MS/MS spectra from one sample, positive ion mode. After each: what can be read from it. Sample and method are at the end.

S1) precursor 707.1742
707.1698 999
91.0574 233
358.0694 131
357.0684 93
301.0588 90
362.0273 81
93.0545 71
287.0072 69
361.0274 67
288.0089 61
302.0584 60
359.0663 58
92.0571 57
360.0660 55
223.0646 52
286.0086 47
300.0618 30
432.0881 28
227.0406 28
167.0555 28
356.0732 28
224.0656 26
Small ions: 93.0545 C3H9O3+. No formula scored well. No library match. RT 14.2 min.

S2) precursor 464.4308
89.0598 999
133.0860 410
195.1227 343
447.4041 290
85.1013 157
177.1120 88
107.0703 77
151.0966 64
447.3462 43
[M+NH4]+ of C26H54O5; a weak lead is 2-[2-[2-(2-octadecoxyethoxy)ethoxy]ethoxy]ethanol, CCCCCCCCCCCCCCCCCCOCCOCCOCCOCCO or something close to it. Class: Organooxygen compounds. RT 13.3 min.
Candidates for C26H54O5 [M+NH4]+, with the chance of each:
2-[2-[2-(2-octadecoxyethoxy)ethoxy]ethoxy]ethanol, CCCCCCCCCCCCCCCCCCOCCOCCOCCOCCO, p=0.69
other, p=0.31
Peak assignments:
447.4041: C26H55O5+ (loss of NH3)
195.1227: C8H19O5+
151.0966: C6H15O4+
107.0703: C4H11O3+
85.1013: C6H13+

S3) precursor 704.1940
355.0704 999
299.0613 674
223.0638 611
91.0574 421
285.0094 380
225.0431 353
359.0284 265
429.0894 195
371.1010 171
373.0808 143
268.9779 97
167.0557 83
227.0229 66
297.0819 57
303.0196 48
Reads as siloxane background ion. RT 13.3 min.

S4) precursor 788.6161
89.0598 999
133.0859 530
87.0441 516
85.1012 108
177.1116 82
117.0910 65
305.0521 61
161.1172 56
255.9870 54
Small ions: 161.1172 C8H17O3+, 133.0859 C6H13O3+, 117.0910 C6H13O2+, 89.0598 C4H9O2+, 87.0441 C4H7O2+, 85.1012 C6H13+. No formula scored well. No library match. RT 15.1 min.

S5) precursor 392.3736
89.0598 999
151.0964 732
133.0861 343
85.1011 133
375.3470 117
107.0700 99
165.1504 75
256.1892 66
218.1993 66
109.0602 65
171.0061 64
[M+NH4]+ of C22H46O4; probably 2-[2-(2-hexadecoxyethoxy)ethoxy]ethanol, CCCCCCCCCCCCCCCCOCCOCCOCCO or a near isomer. Class: Organooxygen compounds. RT 15.1 min.
Candidates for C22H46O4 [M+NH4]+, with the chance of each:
2-[2-(2-hexadecoxyethoxy)ethoxy]ethanol, CCCCCCCCCCCCCCCCOCCOCCOCCO, p=0.71
other, p=0.29
Peak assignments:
375.3470: C22H47O4+ (loss of NH3)
151.0964: C6H15O4+
107.0700: C4H11O3+
85.1011: C6H13+

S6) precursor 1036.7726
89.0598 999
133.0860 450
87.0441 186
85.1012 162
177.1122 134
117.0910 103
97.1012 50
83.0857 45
Likely formula C52H106O18 ([M+NH4]+, ion C52H110NO18+). RT 13.6 min.
Candidates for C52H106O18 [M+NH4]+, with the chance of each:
CCCCCCCCCCCCCCCCCCOCCOCCOCCOCCOCCOCCOCCOCCOCCOCCOCCOCCOCCOCCOCCOCCOCCO, p=0.48
other, p=0.52
Peak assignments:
177.1122: C8H17O4+
133.0860: C6H13O3+
117.0910: C6H13O2+
97.1012: C7H13+
89.0598: C4H9O2+
87.0441: C4H7O2+
85.1012: C6H13+
83.0857: C6H11+

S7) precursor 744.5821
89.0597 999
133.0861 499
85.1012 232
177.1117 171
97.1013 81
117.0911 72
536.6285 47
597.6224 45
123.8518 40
[M+NH4]+ of C38H78O12; a weak lead is CCCCCCCCCCCCCCCCOCCOCCOCCOCCOCCOCCOCCOCCOCCOCCOCCO or something close to it. Class: Organooxygen compounds. RT 15.0 min.
Candidates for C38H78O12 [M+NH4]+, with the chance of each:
CCCCCCCCCCCCCCCCOCCOCCOCCOCCOCCOCCOCCOCCOCCOCCOCCO, p=0.62
other, p=0.38
Peak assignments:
177.1117: C8H17O4+
133.0861: C6H13O3+
117.0911: C6H13O2+
97.1013: C7H13+
89.0597: C4H9O2+
85.1012: C6H13+

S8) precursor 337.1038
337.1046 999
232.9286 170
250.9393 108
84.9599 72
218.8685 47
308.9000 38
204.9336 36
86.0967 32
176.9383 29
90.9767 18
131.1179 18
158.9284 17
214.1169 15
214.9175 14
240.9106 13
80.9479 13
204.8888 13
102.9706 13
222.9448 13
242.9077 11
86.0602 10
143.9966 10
Small ions: 131.1179 C6H15N2O+, 86.0967 C5H12N+, 86.0602 C4H8NO+. No formula scored well. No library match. RT 15.5 min.

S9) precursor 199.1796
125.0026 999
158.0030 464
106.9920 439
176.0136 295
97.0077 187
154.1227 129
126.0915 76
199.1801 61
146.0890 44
Best ion formula, uncertain: C11H23N2O+. This spectrum alone may not be enough to confirm it. Much of the strong signal is not assigned to this ion. RT 15.5 min.

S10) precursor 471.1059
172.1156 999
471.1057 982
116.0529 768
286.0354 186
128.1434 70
Probably not a sample metabolite as such: aluminium adduct ion, AlC17H25O12Na+. RT 13.8 min.

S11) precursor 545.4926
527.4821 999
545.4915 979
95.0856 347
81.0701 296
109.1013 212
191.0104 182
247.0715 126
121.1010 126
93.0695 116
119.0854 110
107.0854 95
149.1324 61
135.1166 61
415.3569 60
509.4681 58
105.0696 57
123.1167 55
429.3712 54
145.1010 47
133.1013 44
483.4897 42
A weak lead: FA 36:3;O2, C36H66O4, [M+H-H2O]+. RT 13.4 min.
Peak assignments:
545.4915: C36H65O3+ (precursor)
527.4821: C36H63O2+ (loss of H2O)
429.3712: C29H49O2+
415.3569: C28H47O2+
149.1324: C11H17+
145.1010: C11H13+
135.1166: C10H15+
133.1013: C10H13+
123.1167: C9H15+
121.1010: C9H13+
119.0854: C9H11+
109.1013: C8H13+
107.0854: C8H11+
105.0696: C8H9+
95.0856: C7H11+
93.0695: C7H9+
81.0701: C6H9+

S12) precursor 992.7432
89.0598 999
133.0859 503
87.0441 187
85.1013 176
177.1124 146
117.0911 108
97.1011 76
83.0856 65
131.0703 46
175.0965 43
[M+NH4]+ of C50H102O17; a weak lead is CCCCCCCCCCCCCCCCCCOCCOCCOCCOCCOCCOCCOCCOCCOCCOCCOCCOCCOCCOCCOCCOCCO or something close to it. RT 13.5 min.
Candidates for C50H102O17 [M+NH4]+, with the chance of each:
CCCCCCCCCCCCCCCCCCOCCOCCOCCOCCOCCOCCOCCOCCOCCOCCOCCOCCOCCOCCOCCOCCO, p=0.53
CC(C)CCCCCCCCCCCCCCCOCCOCCOCCOCCOCCOCCOCCOCCOCCOCCOCCOCCOCCOCCOCCOCCO, p=0.04
other, p=0.43
Peak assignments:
177.1124: C8H17O4+
175.0965: C8H15O4+
133.0859: C6H13O3+
131.0703: C6H11O3+
117.0911: C6H13O2+
97.1011: C7H13+
89.0598: C4H9O2+
87.0441: C4H7O2+
85.1013: C6H13+
83.0856: C6H11+

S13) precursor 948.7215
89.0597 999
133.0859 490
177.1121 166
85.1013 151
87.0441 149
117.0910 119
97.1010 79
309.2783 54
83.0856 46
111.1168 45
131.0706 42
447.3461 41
Likely formula C48H98O16 ([M+NH4]+, ion C48H102NO16+). RT 13.4 min.
Candidates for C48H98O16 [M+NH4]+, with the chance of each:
CCCCCCCCCCCCCCCCCCOCCOCCOCCOCCOCCOCCOCCOCCOCCOCCOCCOCCOCCOCCOCCO, p=0.48
other, p=0.52
Peak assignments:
447.3461: C28H47O4+
309.2783: C20H37O2+
177.1121: C8H17O4+
133.0859: C6H13O3+
131.0706: C6H11O3+
117.0910: C6H13O2+
111.1168: C8H15+
97.1010: C7H13+
89.0597: C4H9O2+
87.0441: C4H7O2+
85.1013: C6H13+
83.0856: C6H11+

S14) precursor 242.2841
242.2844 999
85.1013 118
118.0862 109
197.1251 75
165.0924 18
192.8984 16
Composition C16H36N+; not identified further. RT 15.5 min.

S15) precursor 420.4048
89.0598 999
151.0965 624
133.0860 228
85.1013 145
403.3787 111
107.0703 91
[M+NH4]+ of C24H50O4; a weak lead is 2-[2-(2-octadecoxyethoxy)ethoxy]ethanol, CCCCCCCCCCCCCCCCCCOCCOCCOCCO or something close to it. Class: Organooxygen compounds. RT 13.5 min.
Candidates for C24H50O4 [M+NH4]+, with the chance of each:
2-[2-(2-octadecoxyethoxy)ethoxy]ethanol, CCCCCCCCCCCCCCCCCCOCCOCCOCCO, p=0.66
CC(C)CCCCCCCCCCCCCCCOCCOCCOCCO (in silico), p=0.03
other, p=0.31
Peak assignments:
403.3787: C24H51O4+ (loss of NH3)
151.0965: C6H15O4+
107.0703: C4H11O3+
85.1013: C6H13+

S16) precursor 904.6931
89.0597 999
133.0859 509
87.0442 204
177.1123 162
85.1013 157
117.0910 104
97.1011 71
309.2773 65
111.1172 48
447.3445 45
Likely formula C46H94O15 ([M+NH4]+, ion C46H98NO15+). Class: Organooxygen compounds. RT 13.4 min.
Candidates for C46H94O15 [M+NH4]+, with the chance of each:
CCCCCCCCCCCCCCCCCCOCCOCCOCCOCCOCCOCCOCCOCCOCCOCCOCCOCCOCCOCCO, p=0.48
other, p=0.52
Peak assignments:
309.2773: C20H37O2+
177.1123: C8H17O4+
133.0859: C6H13O3+
117.0910: C6H13O2+
111.1172: C8H15+
97.1011: C7H13+
89.0597: C4H9O2+
87.0442: C4H7O2+
85.1013: C6H13+

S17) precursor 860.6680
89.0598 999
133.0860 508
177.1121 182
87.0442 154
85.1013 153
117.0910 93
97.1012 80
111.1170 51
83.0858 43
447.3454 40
[M+NH4]+ of C44H90O14; a weak lead is CCCCCCCCCCCCCCCCCCOCCOCCOCCOCCOCCOCCOCCOCCOCCOCCOCCOCCOCCO or something close to it. Class: Organooxygen compounds. RT 13.3 min.
Candidates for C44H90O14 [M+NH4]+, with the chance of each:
CCCCCCCCCCCCCCCCCCOCCOCCOCCOCCOCCOCCOCCOCCOCCOCCOCCOCCOCCO, p=0.60
other, p=0.40
Peak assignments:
447.3454: C28H47O4+
177.1121: C8H17O4+
133.0860: C6H13O3+
117.0910: C6H13O2+
111.1170: C8H15+
97.1012: C7H13+
89.0598: C4H9O2+
87.0442: C4H7O2+
85.1013: C6H13+
83.0858: C6H11+

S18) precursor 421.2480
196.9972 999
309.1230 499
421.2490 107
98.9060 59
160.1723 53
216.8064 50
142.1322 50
Best ion formula, uncertain: C22H39NaO4P+. RT 14.0 min.
Candidates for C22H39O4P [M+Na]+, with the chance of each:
bis(6-methylheptyl) phenyl phosphate, CC(C)CCCCCOP(=O)(OCCCCCC(C)C)Oc1ccccc1, p=0.42
bis(2-ethylhexyl) phenyl phosphate, CCCCC(CC)COP(=O)(OCC(CC)CCCC)Oc1ccccc1, p=0.11
phenyl bis(2,4,4-trimethylpentan-2-yl) phosphate, CC(C)(C)CC(C)(C)OP(=O)(Oc1ccccc1)OC(C)(C)CC(C)(C)C, p=0.05
other, p=0.42
Peak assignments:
421.2490: C22H39NaO4P+ (precursor)
309.1230: C14H23NaO4P+
196.9972: C6H7NaO4P+

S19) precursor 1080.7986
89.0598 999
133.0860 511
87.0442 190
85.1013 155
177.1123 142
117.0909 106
Likely formula C54H110O19 ([M+NH4]+, ion C54H114NO19+). Class: Organooxygen compounds. RT 13.6 min.
Candidates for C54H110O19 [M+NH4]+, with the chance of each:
CCCCCCCCCCCCCCCCCCOCCOCCOCCOCCOCCOCCOCCOCCOCCOCCOCCOCCOCCOCCOCCOCCOCCOCCO, p=0.48
other, p=0.52
Peak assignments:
177.1123: C8H17O4+
133.0860: C6H13O3+
117.0909: C6H13O2+
89.0598: C4H9O2+
87.0442: C4H7O2+
85.1013: C6H13+
